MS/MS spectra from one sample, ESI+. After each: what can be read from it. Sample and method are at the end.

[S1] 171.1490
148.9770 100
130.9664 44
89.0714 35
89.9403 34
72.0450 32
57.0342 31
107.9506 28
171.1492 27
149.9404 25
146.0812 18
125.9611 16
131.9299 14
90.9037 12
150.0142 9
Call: Tentative composition C9H19N2O+. Some main peaks are unassigned, so the spectrum may be mixed. It comes off at 3.0 min.

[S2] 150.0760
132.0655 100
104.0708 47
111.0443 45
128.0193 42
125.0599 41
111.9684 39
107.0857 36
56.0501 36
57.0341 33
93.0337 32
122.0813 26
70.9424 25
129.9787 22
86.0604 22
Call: Likely formula C5H11NO4 ([M+H]+, ion C5H12NO4+). Some main peaks are unassigned, so the spectrum may be mixed. It comes off at 3.0 min.

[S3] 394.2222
394.2215 100 C21H32NO6+ precursor
74.0970 79 C4H12N+
60.0451 23 C2H6NO+
107.0493 21 C7H7O+
229.1589 13 C16H21O+ (C5H11NO5 lost)
147.0807 11
187.1115 9 C13H15O+
57.0705 8 C4H9+
109.1010 7 C8H13+
121.1012 6
121.0649 6 C8H9O+
107.0857 5 C8H11+
95.0858 5 C7H11+
271.1706 5 C18H23O2+ (C3H9NO4 lost)
Call: Tentative composition C21H32NO6+. It comes off at 3.0 min.

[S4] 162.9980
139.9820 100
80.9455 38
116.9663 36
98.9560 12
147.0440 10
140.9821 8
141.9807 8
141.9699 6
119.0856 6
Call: Reads as inorganic or metal-containing ion. It comes off at 3.0 min.

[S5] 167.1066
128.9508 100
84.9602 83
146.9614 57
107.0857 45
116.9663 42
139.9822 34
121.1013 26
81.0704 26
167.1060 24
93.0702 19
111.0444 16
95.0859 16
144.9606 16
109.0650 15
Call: Likely formula C10H14O2 ([M+H]+, ion C10H15O2+). Some main peaks are unassigned, so the spectrum may be mixed. It comes off at 3.0 min.

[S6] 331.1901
74.0970 100
331.1901 15 C20H27O4+ precursor
57.0704 14 C4H9+
107.0854 14 C8H11+
149.0959 13
285.1852 13 C19H25O2+ (CH2O2 lost)
145.1004 12
81.0702 12 C6H9+
109.1013 12 C8H13+
147.0807 11
203.1057 11
163.0756 11 C10H11O2+ (C10H16O2 lost)
95.0857 11 C7H11+
119.0853 11 C9H11+
Call: The ion is C20H27O4+. It comes off at 3.0 min.

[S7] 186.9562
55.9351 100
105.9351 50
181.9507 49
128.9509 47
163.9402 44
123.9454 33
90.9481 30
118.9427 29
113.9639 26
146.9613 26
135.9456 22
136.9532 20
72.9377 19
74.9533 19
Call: Reads as inorganic or metal-containing ion. It comes off at 3.1 min.

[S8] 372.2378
74.0970 100 C4H12N+
315.1938 11
57.0705 10 C4H9+
219.0029 9
269.1890 9
147.0800 6
137.0592 5 C8H9O2+
107.0857 5 C8H11+
75.1002 5
251.1796 5
131.0858 4
91.0581 4
187.1116 4 C13H15O+ (C6H19NO5 lost)
Call: Tentative composition C19H34NO6+. A better scan would help confirm this. It comes off at 3.1 min.

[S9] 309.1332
74.0970 100
107.0859 32 C8H11+
175.1122 31 C12H15O+ (C4H6O5 lost)
59.0498 26 C3H7O+
217.1221 25 C14H17O2+ (C2H4O4 lost)
245.1171 23 C15H17O3+ (CH2O2 + H2O lost)
201.1271 22 C14H17O+ (C2H4O5 lost)
105.0701 19 C8H9+
109.1013 19 C8H13+
263.1276 19 C15H19O4+ (CH2O2 lost)
159.1167 19
247.1324 18 C15H19O3+ (CH2O3 lost)
203.1065 18 C13H15O2+ (C3H6O4 lost)
95.0860 17 C7H11+
Call: Likely formula C16H20O6 ([M+H]+, ion C16H21O6+). It comes off at 3.1 min.

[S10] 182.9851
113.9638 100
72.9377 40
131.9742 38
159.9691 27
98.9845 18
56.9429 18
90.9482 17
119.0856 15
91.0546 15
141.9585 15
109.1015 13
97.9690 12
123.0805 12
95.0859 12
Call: Reads as inorganic or metal-containing ion. A better scan would help confirm this. It comes off at 3.2 min.

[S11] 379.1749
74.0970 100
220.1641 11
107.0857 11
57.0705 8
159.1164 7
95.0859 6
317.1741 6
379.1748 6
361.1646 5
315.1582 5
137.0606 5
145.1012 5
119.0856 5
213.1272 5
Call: Likely formula C20H26O7 ([M+H]+, ion C20H27O7+). Some main peaks are unassigned, so the spectrum may be mixed. It comes off at 3.2 min.

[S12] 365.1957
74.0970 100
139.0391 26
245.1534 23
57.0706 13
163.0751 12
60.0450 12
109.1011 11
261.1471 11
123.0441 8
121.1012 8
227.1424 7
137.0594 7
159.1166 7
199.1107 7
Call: Likely formula C20H28O6 ([M+H]+, ion C20H29O6+). Some main peaks are unassigned, so the spectrum may be mixed. It comes off at 3.2 min.

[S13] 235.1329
213.9225 100
211.9411 60
55.9351 60
183.9121 54
193.9296 46
201.9227 42
188.9243 30
119.0860 29 C9H11+ (C5H8O3 lost)
178.1590 27
107.0859 25 C8H11+ (C6H8O3 lost)
235.1321 24 C14H19O3+ precursor
105.0699 24 C8H9+ (C6H10O3 lost)
133.1009 24
170.9140 23
Call: Likely formula C14H18O3 ([M+H]+, ion C14H19O3+). It comes off at 3.2 min.

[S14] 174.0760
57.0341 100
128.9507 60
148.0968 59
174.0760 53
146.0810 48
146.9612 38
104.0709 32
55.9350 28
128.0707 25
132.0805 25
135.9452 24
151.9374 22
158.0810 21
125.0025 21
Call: Tentative composition C7H12NO4+. It comes off at 3.3 min.

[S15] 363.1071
74.0969 100
151.0388 83 C8H7O3+
139.0387 60 C7H7O3+
178.0627 29 C10H10O3+•
149.0592 27 C9H9O2+
107.0856 20 C8H11+
137.0594 17 C8H9O2+
119.0853 17 C9H11+
261.1471 16
121.1010 14
95.0855 14 C7H11+
159.1162 14
57.0705 14 C4H9+
81.0701 13 C6H9+
Call: Tentative composition C18H19O8+. It comes off at 3.3 min.

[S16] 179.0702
147.0441 100 C9H7O2+ coumaroyl acylium
161.0598 56 C10H9O2+ (H2O lost)
176.9736 47
179.0704 45 C10H11O3+ precursor
121.1014 42
119.0493 41 C8H7O+ (C2H4O2 lost)
55.0185 39 C3H3O+ (C7H8O2 lost)
107.0859 37 C8H11+ (C2O3 lost)
133.0649 25 C9H9O+ (CH2O2 lost)
105.0702 23 C8H9+ (C2H2O3 lost)
91.0548 22 C7H7+ benzyl/tropylium
125.0599 22 C7H9O2+ from *c1ccc(O)c(OC)c1
174.9850 22
139.9819 19
Call: Likely Coniferyl aldehyde, COc1cc(C=CC=O)ccc1O (C10H10O3, [M+H]+). It comes off at 3.3 min.
Chance of each structure for C10H10O3 [M+H]+: Coniferyl aldehyde, COc1cc(C=CC=O)ccc1O 0.72; 3-(3-hydroxy-4-methoxyphenyl)prop-2-enal, COc1ccc(C=CC=O)cc1O 0.06; not listed 0.22

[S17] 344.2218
74.0970 100 C4H12N+
344.2231 18 C21H30NO3+ precursor
285.1845 18 C19H25O2+ (C2H5NO lost)
85.0652 16 C5H9O+
161.0960 15 C11H13O+ (C10H17NO2 lost)
147.0803 14
263.1270 14
107.0859 13 C8H11+
57.0705 12 C4H9+
119.0854 11 C9H11+
133.1010 9
137.0593 8 C8H9O2+
283.1684 8
167.1057 8
Call: Tentative composition C21H30NO3+. It comes off at 3.3 min.

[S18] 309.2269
59.0498 100 C3H7O+
74.0970 32
247.1328 13
159.1167 10
117.0913 10 C6H13O2+ (C9H20O4 lost)
157.1014 9 C12H13+ (C3H20O6 lost)
175.1113 9
217.1223 8
107.0857 8 C8H11+
219.1374 8
201.1270 7
95.0858 6 C7H11+
109.1013 6 C8H13+
245.1528 6
Call: Likely formula C15H32O6 ([M+H]+, ion C15H33O6+). It comes off at 3.3 min.
Chance of each structure for C15H32O6 [M+H]+: PPG (5), CC(O)COC(C)COC(C)COC(C)COC(C)CO 0.15; CC(O)COC(C)COCC(C)OCC(C)OCC(C)O 0.03; 2-[2-(2-hydroxypropoxy)propoxy]-7-methyloctane-1,5,7-triol, CC(O)COC(C)COC(CO)CCC(O)CC(C)(C)O 0.03; not listed 0.79

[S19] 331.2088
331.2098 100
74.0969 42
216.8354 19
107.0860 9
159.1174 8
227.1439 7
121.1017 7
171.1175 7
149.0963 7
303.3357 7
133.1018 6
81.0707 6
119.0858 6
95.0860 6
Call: The ion is C15H32NaO6+. This ion alone may not settle the call. It comes off at 3.3 min.

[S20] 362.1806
263.1269 100
167.1067 69 C10H15O2+ (C6H13NO6 lost)
74.0969 57
151.0387 52 C8H7O3+
107.0859 32 C8H11+
281.1385 22 C15H21O5+ (CH7NO3 lost)
149.0594 20 C9H9O2+
178.0614 16
264.1296 14
137.0593 14 C8H9O2+
121.0644 13 C8H9O+
109.1011 12 C8H13+
347.1452 11
235.1314 11
Call: Tentative composition C16H28NO8+. It comes off at 3.4 min.

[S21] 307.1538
59.0498 100 C3H7O+
74.0970 25
307.1522 13 C17H23O5+ precursor
107.0857 13 C8H11+
243.1373 12
197.1324 12 C15H17+ (C2H6O5 lost)
261.1476 11
215.1428 11 C15H19O+ (C2H4O4 lost)
217.1213 11
121.1013 10
175.1115 10 C12H15O+ (C5H8O4 lost)
159.1170 8
167.1064 8 C10H15O2+ (C7H8O3 lost)
57.0341 8 C3H5O+
Call: Likely formula C17H22O5 ([M+H]+, ion C17H23O5+). It comes off at 3.4 min.
Chance of each structure for C17H22O5 [M+H]+: Tenulin, CC1CC2OC(=O)C3(C)C2C(OC3(C)O)C2(C)C(=O)C=CC12 0.12; CC1CCC23C4C(=O)OC2(C1)OC1OC(=O)C4C1(C)C3(C)C 0.05; CC1CCC2C(=C3CC3)C(=O)OC3OC4(C)CCC1C32OO4 0.04; not listed 0.79

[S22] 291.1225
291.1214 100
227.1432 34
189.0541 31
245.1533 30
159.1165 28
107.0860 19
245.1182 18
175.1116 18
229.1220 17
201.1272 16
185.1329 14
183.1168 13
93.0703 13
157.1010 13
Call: Precursor loses CH2O2 to 245.1182. Fragments with one fitting formula: 157.1010 C12H13+, 107.0860 C8H11+, 93.0703 C7H9+. No confident formula. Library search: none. It comes off at 3.5 min.

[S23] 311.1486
74.0970 100
247.1323 44
121.1013 34
159.0802 26 C11H11O+ (C5H12O5 lost)
183.1167 24 C14H15+ (C2H8O6 lost)
159.1166 22
219.1377 21 C14H19O2+ (C2H4O4 lost)
201.1283 19 C14H17O+ (C2H6O5 lost)
265.1410 18
267.1763 17
157.1015 17 C12H13+ (C4H10O6 lost)
185.0957 16 C13H13O+ (C3H10O5 lost)
229.1223 16 C15H17O2+ (CH6O4 lost)
107.0860 14 C8H11+
Call: Likely formula C16H22O6 ([M+H]+, ion C16H23O6+). It comes off at 3.5 min.

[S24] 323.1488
74.0970 100
231.1385 28 C15H19O2+ (C2H4O4 lost)
121.1017 23
213.1278 22 C15H17O+ (C2H6O5 lost)
107.0861 21 C8H11+
323.1466 21 C17H23O6+ precursor
261.1479 20
119.0857 18 C9H11+
167.1064 17 C10H15O2+ (C7H8O4 lost)
173.1323 15 C13H17+ (C4H6O6 lost)
259.1322 15
171.1168 15 C13H15+ (C4H8O6 lost)
157.1013 15 C12H13+ (C5H10O6 lost)
277.1419 14
Call: Likely formula C17H22O6 ([M+H]+, ion C17H23O6+). It comes off at 3.5 min.
Chance of each structure for C17H22O6 [M+H]+: CC(C)(C)C12CC3OC(=O)C4(CCCC34C13COC(=O)C3O)O2 0.07; CC1CCC23C4C(=O)OC2(OC2OC(=O)C4C2(C)C3(C)C)C1O 0.03; not listed 0.90

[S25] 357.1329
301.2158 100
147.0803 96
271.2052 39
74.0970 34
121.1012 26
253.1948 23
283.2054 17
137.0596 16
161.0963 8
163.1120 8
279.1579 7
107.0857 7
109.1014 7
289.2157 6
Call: Tentative composition C20H21O6+. Some main peaks are unassigned, so the spectrum may be mixed. It comes off at 3.5 min.

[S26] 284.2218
74.0970 100
261.0417 66
57.0707 11 C4H9+
241.1575 11
197.1318 10
219.0122 10
107.0854 9 C8H11+ (C8H19NO3 lost)
95.0856 9 C7H11+ (C9H19NO3 lost)
243.0300 9
149.0956 9
187.0043 9
133.1010 9
145.1008 9
262.0440 8
Call: Tentative composition C16H30NO3+. It comes off at 3.5 min.

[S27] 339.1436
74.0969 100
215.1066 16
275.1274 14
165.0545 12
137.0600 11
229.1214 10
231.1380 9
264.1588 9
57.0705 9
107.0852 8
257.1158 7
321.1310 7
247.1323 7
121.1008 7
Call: Likely formula C17H22O7 ([M+H]+, ion C17H23O7+). Some main peaks are unassigned, so the spectrum may be mixed. It comes off at 3.5 min.

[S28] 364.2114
74.0969 100 C4H12N+
241.1220 19
215.1428 16 C15H19O+ (C5H11NO4 lost)
261.1483 12 C16H21O3+ (C4H9NO2 lost)
213.1264 11
287.1282 10 C17H19O4+ (C3H11NO lost)
57.0706 10 C4H9+
291.1221 9
60.0450 7 C2H6NO+
107.0857 7 C8H11+
119.0855 6 C9H11+
347.1460 6
159.1166 5
149.0964 5
Call: Tentative composition C20H30NO5+. It comes off at 3.5 min.

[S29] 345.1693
74.0970 100
285.1845 54
283.1684 53
331.1892 51
313.1790 43
303.1953 40
243.1736 39
225.1268 35 C16H17O+ (C4H8O4 lost)
243.1377 31 C16H19O2+ (C4H6O3 lost)
201.1266 31
229.1225 31 C15H17O2+ (C5H8O3 lost)
267.1750 28 C19H23O+ (CH2O4 lost)
257.1890 27
331.1181 27
Call: The ion is C20H25O5+. It comes off at 3.5 min.

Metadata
Source given for the study: environmental samples
Mass spectrometer: Q Exactive HF
Preparation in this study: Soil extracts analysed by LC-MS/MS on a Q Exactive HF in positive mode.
Setting: forest
Material: forest soil
Method: positive mode LC-MS/MS, Q Exactive HF
Project: Tuebingen Forest Soil Meta-Metabolome
